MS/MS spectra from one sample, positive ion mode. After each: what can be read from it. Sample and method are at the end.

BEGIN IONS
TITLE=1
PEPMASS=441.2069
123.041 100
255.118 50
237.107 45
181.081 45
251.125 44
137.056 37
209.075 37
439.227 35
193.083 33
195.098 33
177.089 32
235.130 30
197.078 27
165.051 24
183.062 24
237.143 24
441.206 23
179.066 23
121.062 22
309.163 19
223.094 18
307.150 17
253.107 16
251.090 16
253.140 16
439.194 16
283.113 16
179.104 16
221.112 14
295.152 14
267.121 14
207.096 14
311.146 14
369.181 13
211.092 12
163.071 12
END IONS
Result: Tentative composition C20H34NaO9+. A better scan would help confirm this. Retention 11.3 min.
Annotated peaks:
- m/z 441.206 C20H34NaO9+ (precursor)
- m/z 307.150 C15H24NaO5+
- m/z 295.152 C14H24NaO5+
- m/z 255.118 C11H20NaO5+
- m/z 253.140 C12H22NaO4+
- m/z 253.107 C13H17O5+
- m/z 251.125 C12H20NaO4+
- m/z 251.090 C11H16NaO5+
- m/z 235.130 C12H20NaO3+
- m/z 223.094 C10H16NaO4+
- m/z 197.078 C8H14NaO4+
- m/z 195.098 C9H16NaO3+
- m/z 193.083 C9H14NaO3+
- m/z 183.062 C7H12NaO4+
- m/z 179.104 C9H16NaO2+
- m/z 177.089 C9H14NaO2+
- m/z 165.051 C7H10NaO3+
- m/z 137.056 C6H10NaO2+
- m/z 123.041 C5H8NaO2+
- m/z 121.062 C6H10NaO+

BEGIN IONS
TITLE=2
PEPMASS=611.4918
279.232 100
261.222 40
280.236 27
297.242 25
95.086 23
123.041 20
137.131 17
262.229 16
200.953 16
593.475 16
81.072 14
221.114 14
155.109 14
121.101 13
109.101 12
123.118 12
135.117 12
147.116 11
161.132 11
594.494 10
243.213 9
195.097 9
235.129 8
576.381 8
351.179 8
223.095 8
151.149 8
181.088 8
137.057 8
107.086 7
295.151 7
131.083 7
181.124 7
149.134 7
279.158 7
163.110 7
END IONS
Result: Tentative composition C36H67O7+. This ion alone may not settle the call. Retention 7.8 min.
Annotated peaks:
- m/z 593.475 C36H65O6+ (loss of H2O)
- m/z 297.242 C18H33O3+
- m/z 279.232 C18H31O2+
- m/z 279.158 C16H23O4+
- m/z 262.229 C18H30O+•
- m/z 261.222 C18H29O+
- m/z 223.095 C12H15O4+
- m/z 181.124 C11H17O2+
- m/z 161.132 C12H17+
- m/z 151.149 C11H19+
- m/z 147.116 C11H15+
- m/z 137.131 C10H17+
- m/z 135.117 C10H15+
- m/z 121.101 C9H13+
- m/z 109.101 C8H13+
- m/z 107.086 C8H11+
- m/z 95.086 C7H11+

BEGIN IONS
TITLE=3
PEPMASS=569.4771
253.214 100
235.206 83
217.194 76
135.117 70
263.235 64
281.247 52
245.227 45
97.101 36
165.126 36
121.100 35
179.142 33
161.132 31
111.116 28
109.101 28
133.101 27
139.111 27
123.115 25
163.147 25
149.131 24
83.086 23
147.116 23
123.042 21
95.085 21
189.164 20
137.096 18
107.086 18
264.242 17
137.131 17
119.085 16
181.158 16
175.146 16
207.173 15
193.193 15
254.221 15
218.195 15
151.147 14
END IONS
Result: Tentative composition C34H65O6+. This ion alone may not settle the call. Retention 8.3 min.
Annotated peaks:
- m/z 281.247 C18H33O2+
- m/z 263.235 C18H31O+
- m/z 253.214 C16H29O2+
- m/z 245.227 C18H29+
- m/z 235.206 C16H27O+
- m/z 217.194 C16H25+
- m/z 207.173 C14H23O+
- m/z 189.164 C14H21+
- m/z 181.158 C12H21O+
- m/z 179.142 C12H19O+
- m/z 165.126 C11H17O+
- m/z 163.147 C12H19+
- m/z 161.132 C12H17+
- m/z 151.147 C11H19+
- m/z 149.131 C11H17+
- m/z 147.116 C11H15+
- m/z 139.111 C9H15O+
- m/z 137.096 C9H13O+
- m/z 135.117 C10H15+
- m/z 133.101 C10H13+
- m/z 119.085 C9H11+
- m/z 111.116 C8H15+
- m/z 109.101 C8H13+
- m/z 107.086 C8H11+
- m/z 97.101 C7H13+
- m/z 95.085 C7H11+
- m/z 83.086 C6H11+

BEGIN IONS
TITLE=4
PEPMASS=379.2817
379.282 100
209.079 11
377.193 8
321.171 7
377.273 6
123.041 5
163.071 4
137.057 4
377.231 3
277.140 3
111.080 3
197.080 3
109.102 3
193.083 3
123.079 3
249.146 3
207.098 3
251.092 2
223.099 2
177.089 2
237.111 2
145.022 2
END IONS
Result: Ion formula C21H40NaO4+; adduct and structure open. This ion alone may not settle the call. Retention 8.0 min.

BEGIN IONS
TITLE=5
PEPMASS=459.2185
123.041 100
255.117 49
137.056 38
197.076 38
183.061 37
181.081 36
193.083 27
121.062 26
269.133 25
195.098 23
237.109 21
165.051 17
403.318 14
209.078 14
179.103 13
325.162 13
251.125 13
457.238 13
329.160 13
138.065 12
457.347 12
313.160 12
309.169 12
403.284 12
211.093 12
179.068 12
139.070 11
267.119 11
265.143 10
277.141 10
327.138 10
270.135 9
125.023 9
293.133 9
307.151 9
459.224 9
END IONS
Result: Tentative composition C20H36NaO10+. This ion alone may not settle the call. Retention 11.4 min.
Annotated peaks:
- m/z 459.224 C20H36NaO10+ (precursor)
- m/z 329.160 C16H25O7+
- m/z 313.160 C14H26NaO6+
- m/z 307.151 C15H24NaO5+
- m/z 277.141 C14H22NaO4+
- m/z 267.119 C12H20NaO5+
- m/z 265.143 C13H22NaO4+
- m/z 251.125 C12H20NaO4+
- m/z 237.109 C11H18NaO4+
- m/z 211.093 C9H16NaO4+
- m/z 209.078 C9H14NaO4+
- m/z 195.098 C9H16NaO3+
- m/z 193.083 C9H14NaO3+
- m/z 183.061 C7H12NaO4+
- m/z 179.103 C9H16NaO2+
- m/z 179.068 C8H12NaO3+
- m/z 165.051 C7H10NaO3+
- m/z 137.056 C6H10NaO2+
- m/z 125.023 C6H5O3+
- m/z 123.041 C5H8NaO2+
- m/z 121.062 C6H10NaO+

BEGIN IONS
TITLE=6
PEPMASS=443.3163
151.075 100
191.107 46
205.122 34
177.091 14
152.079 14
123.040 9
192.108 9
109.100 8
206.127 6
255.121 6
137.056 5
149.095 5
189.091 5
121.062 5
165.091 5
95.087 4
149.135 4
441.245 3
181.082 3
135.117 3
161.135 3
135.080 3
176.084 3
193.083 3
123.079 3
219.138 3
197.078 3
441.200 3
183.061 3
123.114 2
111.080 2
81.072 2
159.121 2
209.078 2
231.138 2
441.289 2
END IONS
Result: Tentatively CC(=CCCC1(C)CCc2c(C)c(O)cc(C)c2O1)CCC=C(C)CCCC(C)C(=O)O or a related isomer (C28H42O4, [M+H]+). Retention 7.8 min.
Annotated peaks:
- m/z 205.122 C13H17O2+
- m/z 191.107 C12H15O2+
- m/z 189.091 C12H13O2+
- m/z 177.091 C11H13O2+
- m/z 165.091 C10H13O2+
- m/z 151.075 C9H11O2+
- m/z 149.095 C10H13O+
- m/z 109.100 C8H13+
Structure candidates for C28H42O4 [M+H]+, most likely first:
- 0.08 CC(=CCCC1(C)CCc2c(C)c(O)cc(C)c2O1)CCC=C(C)CCCC(C)C(=O)O
- 0.08 COc1cc(C)c2c(c1)CCC(C)(CCC=C(C)CCC=C(C)CCCC(C)C(=O)O)O2
- 0.07 CC(=CCCC1(C)CCc2cc(O)c(C)c(C)c2O1)CCC=C(C)CCCC(C)C(=O)O (in silico)
- 0.04 COC(=O)C(C)CCCC(C)=CCCC(C)=CCCC1(C)CCc2cc(O)cc(C)c2O1
- 0.73 other

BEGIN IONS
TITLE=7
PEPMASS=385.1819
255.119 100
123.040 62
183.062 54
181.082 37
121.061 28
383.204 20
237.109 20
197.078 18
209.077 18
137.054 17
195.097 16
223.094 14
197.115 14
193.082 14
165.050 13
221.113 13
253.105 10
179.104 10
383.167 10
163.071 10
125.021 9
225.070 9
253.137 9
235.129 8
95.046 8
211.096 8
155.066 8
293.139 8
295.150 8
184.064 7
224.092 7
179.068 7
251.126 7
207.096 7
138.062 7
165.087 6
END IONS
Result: Tentative composition C17H30NaO8+. Retention 11.6 min.
Annotated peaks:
- m/z 295.150 C14H24NaO5+ (loss of C3H6O3)
- m/z 293.139 C16H21O5+ (loss of CH9NaO3)
- m/z 255.119 C11H20NaO5+
- m/z 253.105 C11H18NaO5+
- m/z 237.109 C11H18NaO4+
- m/z 235.129 C12H20NaO3+
- m/z 223.094 C10H16NaO4+
- m/z 221.113 C11H18NaO3+
- m/z 211.096 C11H15O4+
- m/z 209.077 C9H14NaO4+
- m/z 197.115 C9H18NaO3+
- m/z 197.078 C8H14NaO4+
- m/z 193.082 C9H14NaO3+
- m/z 183.062 C7H12NaO4+
- m/z 179.104 C9H16NaO2+
- m/z 179.068 C8H12NaO3+
- m/z 125.021 C4H6NaO3+
- m/z 121.061 C6H10NaO+
- m/z 95.046 C4H8NaO+

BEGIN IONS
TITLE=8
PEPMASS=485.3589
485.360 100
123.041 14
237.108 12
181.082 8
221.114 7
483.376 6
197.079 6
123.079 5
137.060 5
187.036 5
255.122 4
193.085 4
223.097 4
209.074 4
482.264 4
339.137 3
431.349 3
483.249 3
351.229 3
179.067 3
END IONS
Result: Ion C29H50NaO4+, likely [M+Na]+ of C29H50O4; structure open. This ion alone may not settle the call. Retention 8.2 min.
Annotated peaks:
- m/z 485.360 C29H50NaO4+ (precursor)
- m/z 237.108 C11H18NaO4+
- m/z 223.097 C12H15O4+
- m/z 221.114 C11H18NaO3+
- m/z 197.079 C8H14NaO4+
- m/z 187.036 C9H8NaO3+
- m/z 179.067 C8H12NaO3+
- m/z 137.060 C8H9O2+
- m/z 123.079 C6H12NaO+
- m/z 123.041 C5H8NaO2+

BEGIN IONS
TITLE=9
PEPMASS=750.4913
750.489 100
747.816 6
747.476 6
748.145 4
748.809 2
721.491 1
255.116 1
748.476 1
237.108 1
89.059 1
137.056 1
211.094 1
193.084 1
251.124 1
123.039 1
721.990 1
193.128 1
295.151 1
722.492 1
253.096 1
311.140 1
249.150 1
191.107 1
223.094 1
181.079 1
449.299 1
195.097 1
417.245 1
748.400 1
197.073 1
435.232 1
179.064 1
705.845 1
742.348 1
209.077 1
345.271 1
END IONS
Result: Neutral losses: CO to 722.492. By mass alone: 89.059 C4H9O2+. Commonly read as 89.059 (polyethylene glycol unit), though other structures fit. Retention 8.6 min.

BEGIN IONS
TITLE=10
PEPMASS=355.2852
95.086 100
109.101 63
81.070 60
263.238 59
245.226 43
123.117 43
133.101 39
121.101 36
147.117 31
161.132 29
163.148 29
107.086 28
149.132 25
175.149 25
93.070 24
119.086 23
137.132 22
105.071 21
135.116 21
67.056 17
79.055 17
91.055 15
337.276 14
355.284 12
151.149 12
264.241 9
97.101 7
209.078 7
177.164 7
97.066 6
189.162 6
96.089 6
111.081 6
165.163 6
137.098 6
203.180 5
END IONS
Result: Ion C21H39O4+, likely [M+H]+ of C21H38O4; structure open. Retention 7.6 min.
Annotated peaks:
- m/z 355.284 C21H39O4+ (precursor)
- m/z 337.276 C21H37O3+ (loss of H2O)
- m/z 263.238 C18H31O+ (loss of C3H8O3)
- m/z 245.226 C18H29+
- m/z 177.164 C13H21+
- m/z 175.149 C13H19+
- m/z 165.163 C12H21+
- m/z 163.148 C12H19+
- m/z 161.132 C12H17+
- m/z 151.149 C11H19+
- m/z 149.132 C11H17+
- m/z 147.117 C11H15+
- m/z 137.132 C10H17+
- m/z 135.116 C10H15+
- m/z 133.101 C10H13+
- m/z 123.117 C9H15+
- m/z 121.101 C9H13+
- m/z 119.086 C9H11+
- m/z 111.081 C7H11O+
- m/z 109.101 C8H13+
- m/z 107.086 C8H11+
- m/z 105.071 C8H9+
- m/z 97.101 C7H13+
- m/z 97.066 C6H9O+
- m/z 95.086 C7H11+
- m/z 93.070 C7H9+
- m/z 91.055 C7H7+
- m/z 81.070 C6H9+
- m/z 79.055 C6H7+

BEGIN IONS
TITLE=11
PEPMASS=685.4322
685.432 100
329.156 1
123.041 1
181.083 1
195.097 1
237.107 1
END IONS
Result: Tentative composition C42H63NaO4P+. This ion alone may not settle the call. Retention 11.0 min.

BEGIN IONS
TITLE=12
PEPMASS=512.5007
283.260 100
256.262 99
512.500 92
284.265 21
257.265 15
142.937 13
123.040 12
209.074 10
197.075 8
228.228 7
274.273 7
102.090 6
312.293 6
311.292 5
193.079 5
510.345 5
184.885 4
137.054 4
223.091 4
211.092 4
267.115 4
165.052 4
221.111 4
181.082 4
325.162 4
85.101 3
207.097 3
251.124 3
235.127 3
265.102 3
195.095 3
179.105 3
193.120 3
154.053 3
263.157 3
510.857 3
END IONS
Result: Tentative composition C32H66NO3+. A better scan would help confirm this. Retention 9.2 min.

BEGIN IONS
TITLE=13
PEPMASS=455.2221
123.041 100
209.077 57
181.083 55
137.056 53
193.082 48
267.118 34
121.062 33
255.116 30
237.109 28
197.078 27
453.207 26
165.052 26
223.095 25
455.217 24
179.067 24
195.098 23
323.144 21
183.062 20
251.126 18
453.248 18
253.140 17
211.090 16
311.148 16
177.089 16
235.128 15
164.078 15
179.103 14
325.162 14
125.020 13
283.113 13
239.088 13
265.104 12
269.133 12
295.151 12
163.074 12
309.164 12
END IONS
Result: Tentative composition C21H36NaO9+. A better scan would help confirm this. Retention 11.5 min.
Annotated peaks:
- m/z 323.144 C15H24NaO6+
- m/z 295.151 C14H24NaO5+
- m/z 283.113 C12H20NaO6+
- m/z 267.118 C12H20NaO5+
- m/z 265.104 C12H18NaO5+
- m/z 253.140 C12H22NaO4+
- m/z 239.088 C10H16NaO5+
- m/z 237.109 C11H18NaO4+
- m/z 209.077 C9H14NaO4+
- m/z 197.078 C8H14NaO4+
- m/z 195.098 C9H16NaO3+
- m/z 193.082 C9H14NaO3+
- m/z 183.062 C7H12NaO4+
- m/z 181.083 C8H14NaO3+
- m/z 179.103 C9H16NaO2+
- m/z 179.067 C8H12NaO3+
- m/z 177.089 C9H14NaO2+
- m/z 165.052 C7H10NaO3+
- m/z 137.056 C6H10NaO2+
- m/z 125.020 C4H6NaO3+
- m/z 123.041 C5H8NaO2+
- m/z 121.062 C6H10NaO+

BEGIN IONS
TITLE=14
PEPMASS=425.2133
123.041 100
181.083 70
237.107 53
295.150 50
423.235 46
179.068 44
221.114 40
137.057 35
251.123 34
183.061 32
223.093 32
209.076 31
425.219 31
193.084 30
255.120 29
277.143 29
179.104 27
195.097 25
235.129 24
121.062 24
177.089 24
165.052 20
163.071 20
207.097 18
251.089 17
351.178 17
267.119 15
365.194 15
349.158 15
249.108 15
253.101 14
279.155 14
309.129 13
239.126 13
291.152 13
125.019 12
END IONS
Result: Ion C20H34NaO8+, likely [M+Na]+ of C20H34O8; structure open. A better scan would help confirm this. Retention 11.8 min.
Annotated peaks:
- m/z 425.219 C20H34NaO8+ (precursor)
- m/z 365.194 C18H30NaO6+ (loss of C2H4O2)
- m/z 309.129 C14H22NaO6+
- m/z 295.150 C14H24NaO5+
- m/z 279.155 C14H24NaO4+
- m/z 277.143 C14H22NaO4+
- m/z 267.119 C12H20NaO5+
- m/z 255.120 C11H20NaO5+
- m/z 251.089 C11H16NaO5+
- m/z 249.108 C12H18NaO4+
- m/z 235.129 C12H20NaO3+
- m/z 223.093 C10H16NaO4+
- m/z 221.114 C11H18NaO3+
- m/z 193.084 C9H14NaO3+
- m/z 181.083 C8H14NaO3+
- m/z 179.104 C9H16NaO2+
- m/z 179.068 C8H12NaO3+
- m/z 177.089 C9H14NaO2+
- m/z 165.052 C7H10NaO3+
- m/z 137.057 C6H10NaO2+
- m/z 123.041 C5H8NaO2+
- m/z 121.062 C6H10NaO+

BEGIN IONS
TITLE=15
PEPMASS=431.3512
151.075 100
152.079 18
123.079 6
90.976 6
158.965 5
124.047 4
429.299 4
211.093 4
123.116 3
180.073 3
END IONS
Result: Tentative composition C28H47O3+. A better scan would help confirm this. Retention 7.7 min.
Annotated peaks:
- m/z 151.075 C9H11O2+
- m/z 123.079 C8H11O+

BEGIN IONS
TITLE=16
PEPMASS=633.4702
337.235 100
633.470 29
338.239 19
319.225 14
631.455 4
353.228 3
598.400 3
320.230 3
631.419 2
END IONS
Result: Ion C36H66NaO7+, likely [M+Na]+ of C36H66O7; structure open. Retention 7.8 min.
Structure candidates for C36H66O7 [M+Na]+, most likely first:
- 0.06 CCCCCC=CCC(O)C(O)CCCCCCCC(=O)OC(CCCCCCCC(=O)O)C(O)CC=CCCCCC (in silico)
- 0.03 CCCCCC=CCC(O)C(O)CCCCCCCC(=O)OC(CC=CCCCCC)C(O)CCCCCCCC(=O)O (in silico)
- 0.03 CCCCCCC(O)CC=CCCCCCCC(O)C(=O)OC(CCCCCCC=CCC(O)CCCCCC)C(=O)O (in silico)
- 0.88 other

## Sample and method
Sample origin: Mus musculus
MS platform: maXis
Preparation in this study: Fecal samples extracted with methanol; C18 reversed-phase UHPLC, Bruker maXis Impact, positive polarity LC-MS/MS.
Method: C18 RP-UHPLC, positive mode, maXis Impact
Material: feces
Extract: methanol
Title: SEED Mouse Fecal
